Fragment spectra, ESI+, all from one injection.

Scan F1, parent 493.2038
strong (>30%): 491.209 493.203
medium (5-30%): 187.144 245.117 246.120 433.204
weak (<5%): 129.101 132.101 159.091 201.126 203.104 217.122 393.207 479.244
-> Tentative composition C20H38KO11+. This ion alone may not settle the call. tR 3.5 min.

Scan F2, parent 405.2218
strong (>30%): 144.101 [C7H14NO2+] 246.133 [C11H20NO5+]
medium (5-30%): 86.097 [C5H12N+] 98.096 [C6H12N+] 128.105 [C7H14NO+] 129.109 145.104 228.121 [C11H18NO4+] 247.136 285.065 405.219 [C18H33N2O8+ (precursor)]
weak (<5%): 85.028 [C4H5O2+] 103.039 [C4H7O3+] 149.010
-> C18H33N2O8+; most likely C18H32N2O8 as [M+H]+. No structure assigned. Likely class: Carboxylic acids and derivatives. Estimated probability 0.77. tR 3.6 min.

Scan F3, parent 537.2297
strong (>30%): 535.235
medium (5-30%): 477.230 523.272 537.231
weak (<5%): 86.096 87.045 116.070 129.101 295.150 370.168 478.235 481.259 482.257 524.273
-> Tentative composition C22H42KO12+. This ion alone may not settle the call. Much of the strong signal is not assigned to this ion. tR 3.6 min.

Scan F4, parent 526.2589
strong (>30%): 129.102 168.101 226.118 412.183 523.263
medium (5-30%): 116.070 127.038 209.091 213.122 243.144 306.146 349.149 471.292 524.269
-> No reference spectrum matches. No formula scored well. Low-mass fragments fit 116.070 C5H10NO2+. tR 3.7 min.

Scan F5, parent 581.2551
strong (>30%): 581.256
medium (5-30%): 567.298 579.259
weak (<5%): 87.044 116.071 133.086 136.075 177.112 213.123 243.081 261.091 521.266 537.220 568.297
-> Ion formula C24H46KO13+; adduct and structure open. This ion alone may not settle the call. tR 3.7 min.

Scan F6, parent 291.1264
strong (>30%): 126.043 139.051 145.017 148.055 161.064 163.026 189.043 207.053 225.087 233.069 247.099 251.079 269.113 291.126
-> Probably not a sample metabolite as such: calcium adduct ion, CaC13H24O3Na+. Estimated probability 0.64. tR 3.7 min.

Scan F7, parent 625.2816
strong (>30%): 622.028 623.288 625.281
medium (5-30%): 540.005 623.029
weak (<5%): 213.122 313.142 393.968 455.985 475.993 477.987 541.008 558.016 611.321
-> Tentative composition C26H50KO14+. This ion alone may not settle the call. Much of the strong signal is not assigned to this ion. tR 3.8 min.

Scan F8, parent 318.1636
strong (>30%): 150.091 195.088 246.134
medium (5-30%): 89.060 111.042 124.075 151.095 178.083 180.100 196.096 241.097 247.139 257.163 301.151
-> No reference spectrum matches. No formula scored well. Low-mass fragments fit 89.060 C4H9O2+. tR 3.9 min.

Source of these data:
Sample origin: Homo sapiens
MS platform: maXis
Extract: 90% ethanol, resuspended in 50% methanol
Material: feces (swab extract)
Method: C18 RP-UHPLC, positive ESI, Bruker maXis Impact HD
Study: feeding study
